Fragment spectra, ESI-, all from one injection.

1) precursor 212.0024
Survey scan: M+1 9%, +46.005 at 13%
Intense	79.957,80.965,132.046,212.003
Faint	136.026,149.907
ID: [M-H]- of C8H7NO4S; best candidate, uncertain: Indoxyl sulfate, O=S(=O)(O)Oc1c[nH]c2ccccc12. Likely class: Organic sulfuric acids and derivatives. Estimated probability 0.65. Observed at 8.1 min. Collision energy 40.
Peak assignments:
m/z 80.965 HO3S-
m/z 132.046 C8H6NO- (SO3 lost)
m/z 212.003 C8H6NO4S- (precursor)
Structure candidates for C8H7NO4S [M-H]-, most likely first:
0.65 Indoxyl sulfate, O=S(=O)(O)Oc1c[nH]c2ccccc12
0.03 O=S(=O)(O)Oc1ccc2[nH]ccc2c1 (in silico)
0.32 not listed

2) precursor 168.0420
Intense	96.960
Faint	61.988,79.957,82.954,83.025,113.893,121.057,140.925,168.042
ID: Best ion formula, uncertain: C5H11O4S-. What was isolated is the M+1 isotope of that ion. Estimated probability 0.75. The spectrum may be mixed. Observed at 8.1 min. Collision energy 40.

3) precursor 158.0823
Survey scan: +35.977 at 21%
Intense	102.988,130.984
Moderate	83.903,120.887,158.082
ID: Best ion formula, uncertain: C7H12NO3-. Much of the strong signal is not assigned to this ion. Observed at 8.3 min. Collision energy 40.

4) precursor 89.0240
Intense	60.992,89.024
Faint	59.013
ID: Best ion formula, uncertain: C3H5O3-. Estimated probability 0.67. The spectrum may be mixed. Observed at 8.1 min. Collision energy 40.
Peak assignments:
m/z 60.992 CHO3- (C2H4 lost)
m/z 89.024 C3H5O3- (precursor)
Structure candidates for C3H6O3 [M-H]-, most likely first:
0.24 monoethyl carbonate, CCOC(=O)O
0.05 oxetane-2,2-diol, OC1(O)CCO1
0.04 3-hydroxypropionic acid, O=C(O)CCO
0.04 prop-2-ene-1,1,1-triol, C=CC(O)(O)O
0.63 not listed

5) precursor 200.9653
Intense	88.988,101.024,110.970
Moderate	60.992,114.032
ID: Likely inorganic or metal-containing ion. Estimated probability 0.80. The spectrum may be mixed. Observed at 8.1 min. Collision energy 40.

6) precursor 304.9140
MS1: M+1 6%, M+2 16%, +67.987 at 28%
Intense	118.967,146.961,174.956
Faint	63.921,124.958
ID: Likely inorganic or metal-containing ion. Estimated probability 0.80. Observed at 8.4 min. Collision energy 40.

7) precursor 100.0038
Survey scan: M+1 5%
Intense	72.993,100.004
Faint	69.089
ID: C3H2NO3-; most likely C3H3NO3 as [M-H]-. No structure assigned. A better scan would help confirm this. Estimated probability 0.72. Observed at 8.1 min. Collision energy 40.
Peak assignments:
m/z 72.993 C2HO3- (HCN lost)
m/z 100.004 C3H2NO3- (precursor)
Structure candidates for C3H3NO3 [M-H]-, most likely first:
0.11 2-cyano-2-hydroxyacetic acid, N#CC(O)C(=O)O (in silico)
0.03 4-hydroxy-2H-1,2-oxazol-5-one, O=c1o[nH]cc1O
0.86 not listed

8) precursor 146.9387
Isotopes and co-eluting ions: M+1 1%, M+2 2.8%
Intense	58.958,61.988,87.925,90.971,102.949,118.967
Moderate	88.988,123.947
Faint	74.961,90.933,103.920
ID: Likely inorganic or metal-containing ion. Estimated probability 0.80. Observed at 8.3 min. Collision energy 40.

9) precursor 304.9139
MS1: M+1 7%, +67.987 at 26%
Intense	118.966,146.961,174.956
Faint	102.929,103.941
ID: Likely inorganic or metal-containing ion. Estimated probability 0.80. Observed at 8.2 min. Collision energy 40.

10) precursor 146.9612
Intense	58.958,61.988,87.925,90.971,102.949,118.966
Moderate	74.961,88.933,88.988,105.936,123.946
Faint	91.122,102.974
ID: Likely inorganic or metal-containing ion. Estimated probability 0.80. The spectrum may be mixed. Observed at 8.1 min. Collision energy 40.

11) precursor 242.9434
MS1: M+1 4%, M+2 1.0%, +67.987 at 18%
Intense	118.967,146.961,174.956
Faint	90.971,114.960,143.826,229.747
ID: Likely inorganic or metal-containing ion. Estimated probability 0.80. Observed at 8.0 min. Collision energy 40.

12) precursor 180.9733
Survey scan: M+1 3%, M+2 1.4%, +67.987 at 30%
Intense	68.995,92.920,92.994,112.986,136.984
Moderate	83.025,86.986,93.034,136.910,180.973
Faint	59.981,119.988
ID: Likely inorganic or metal-containing ion. Estimated probability 0.80. Observed at 8.1 min. Collision energy 40.

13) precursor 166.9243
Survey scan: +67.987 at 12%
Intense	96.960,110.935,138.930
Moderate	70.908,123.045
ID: Likely inorganic or metal-containing ion. Estimated probability 0.80. Observed at 8.0 min. Collision energy 40.

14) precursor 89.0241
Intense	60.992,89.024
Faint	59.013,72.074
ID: C3H5O3-; most likely C3H6O3 as [M-H]-. No structure assigned. A better scan would help confirm this. Estimated probability 0.90. The spectrum may be mixed. Observed at 8.4 min. Collision energy 40.
Peak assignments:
m/z 60.992 CHO3- (C2H4 lost)
m/z 89.024 C3H5O3- (precursor)
Structure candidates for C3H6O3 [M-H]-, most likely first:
0.32 Lactic acid, CC(O)C(=O)O
0.13 Dihydroxyacetone, O=C(CO)CO
0.08 oxetane-2,2-diol, OC1(O)CCO1
0.06 3-hydroxypropionic acid, O=C(O)CCO
0.05 prop-2-ene-1,1,1-triol, C=CC(O)(O)O
0.36 not listed

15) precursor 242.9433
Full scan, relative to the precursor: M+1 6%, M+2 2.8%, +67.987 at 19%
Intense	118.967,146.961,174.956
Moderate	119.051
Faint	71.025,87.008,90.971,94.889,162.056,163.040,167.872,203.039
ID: Likely inorganic or metal-containing ion. Estimated probability 0.80. Observed at 8.2 min. Collision energy 40.

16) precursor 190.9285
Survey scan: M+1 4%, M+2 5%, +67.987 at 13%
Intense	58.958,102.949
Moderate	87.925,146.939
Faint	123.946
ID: Likely inorganic or metal-containing ion. Estimated probability 0.80. Observed at 8.1 min. Collision energy 40.

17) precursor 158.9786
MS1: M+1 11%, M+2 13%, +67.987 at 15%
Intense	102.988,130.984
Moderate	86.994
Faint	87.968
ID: Reads as magnesium adduct ion (MgC3H3O6-). Estimated probability 0.86. Observed at 8.3 min. Collision energy 40.

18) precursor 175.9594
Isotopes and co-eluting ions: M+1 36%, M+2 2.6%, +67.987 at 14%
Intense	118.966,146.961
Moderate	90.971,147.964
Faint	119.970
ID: Likely inorganic or metal-containing ion. Estimated probability 0.80. Observed at 8.4 min. Collision energy 40.

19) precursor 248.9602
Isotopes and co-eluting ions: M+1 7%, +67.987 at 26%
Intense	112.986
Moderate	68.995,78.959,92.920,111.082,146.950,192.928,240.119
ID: Likely inorganic or metal-containing ion. Estimated probability 0.80. Observed at 8.3 min. Collision energy 40.

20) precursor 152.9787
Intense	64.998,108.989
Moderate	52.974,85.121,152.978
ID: Likely inorganic or metal-containing ion. A better scan would help confirm this. Estimated probability 0.75. Observed at 8.2 min. Collision energy 40.

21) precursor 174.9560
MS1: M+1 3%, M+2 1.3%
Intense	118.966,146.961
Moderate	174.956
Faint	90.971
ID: Reads as calcium adduct ion (CaC3H3O6-). Estimated probability 0.89. Observed at 8.2 min. Collision energy 40.

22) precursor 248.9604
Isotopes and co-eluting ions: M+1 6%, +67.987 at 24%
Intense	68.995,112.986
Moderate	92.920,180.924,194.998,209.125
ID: Likely inorganic or metal-containing ion. Estimated probability 0.80. Observed at 8.1 min. Collision energy 40.

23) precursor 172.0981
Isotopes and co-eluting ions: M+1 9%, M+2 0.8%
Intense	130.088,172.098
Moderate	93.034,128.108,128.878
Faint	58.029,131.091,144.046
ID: Tentatively N-acetyl-l-leucine, CC(=O)NC(CC(C)C)C(=O)O or a related isomer (C8H15NO3, [M-H]-). Likely class: Carboxylic acids and derivatives. Estimated probability 0.52. Observed at 8.1 min. Collision energy 40.
Peak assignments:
m/z 93.034 C6H5O- (C2H9NO2 lost)
m/z 128.108 C7H14NO- (CO2 lost)
m/z 130.088 C6H12NO2- (C2H2O lost)
m/z 172.098 C8H14NO3- (precursor)
Structure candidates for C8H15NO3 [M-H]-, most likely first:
0.52 N-acetyl-l-leucine, CC(=O)NC(CC(C)C)C(=O)O
0.19 N-Acetyl-allo-isoleucine, CCC(C)C(NC(C)=O)C(=O)O
0.29 not listed

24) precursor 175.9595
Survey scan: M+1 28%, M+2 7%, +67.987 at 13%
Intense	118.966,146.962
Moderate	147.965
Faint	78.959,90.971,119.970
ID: Likely inorganic or metal-containing ion. Estimated probability 0.80. Observed at 8.0 min. Collision energy 40.

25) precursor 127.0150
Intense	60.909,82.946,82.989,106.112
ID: Best ion formula, uncertain: C4H3N2O3-. The spectrum may be mixed. Observed at 8.4 min. Collision energy 40.

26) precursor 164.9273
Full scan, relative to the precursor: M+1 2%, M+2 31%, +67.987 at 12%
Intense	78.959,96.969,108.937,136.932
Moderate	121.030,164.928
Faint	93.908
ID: Likely inorganic or metal-containing ion. Estimated probability 0.80. Observed at 8.3 min. Collision energy 40.

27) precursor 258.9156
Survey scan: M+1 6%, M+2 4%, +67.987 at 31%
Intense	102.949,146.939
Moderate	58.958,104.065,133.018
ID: Likely inorganic or metal-containing ion. Estimated probability 0.80. Observed at 8.4 min. Collision energy 40.

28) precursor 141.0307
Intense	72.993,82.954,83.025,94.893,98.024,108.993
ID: Best ion formula, uncertain: C5H5N2O3-. Estimated probability 0.71. The spectrum may be mixed. Observed at 8.0 min. Collision energy 40.
Peak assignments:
m/z 72.993 C2HO3- (C3H4N2 lost)
m/z 83.025 C3H3N2O- (C2H2O2 lost)
m/z 98.024 C4H4NO2- (HNCO lost)

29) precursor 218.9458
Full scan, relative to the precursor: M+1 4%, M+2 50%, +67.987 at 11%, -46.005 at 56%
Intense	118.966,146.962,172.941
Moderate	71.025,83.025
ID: Likely inorganic or metal-containing ion. Estimated probability 0.80. Observed at 8.2 min. Collision energy 40.

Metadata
Source: Canis lupus familiaris
Instrument: Thermo Q Exactive Orbitrap
Study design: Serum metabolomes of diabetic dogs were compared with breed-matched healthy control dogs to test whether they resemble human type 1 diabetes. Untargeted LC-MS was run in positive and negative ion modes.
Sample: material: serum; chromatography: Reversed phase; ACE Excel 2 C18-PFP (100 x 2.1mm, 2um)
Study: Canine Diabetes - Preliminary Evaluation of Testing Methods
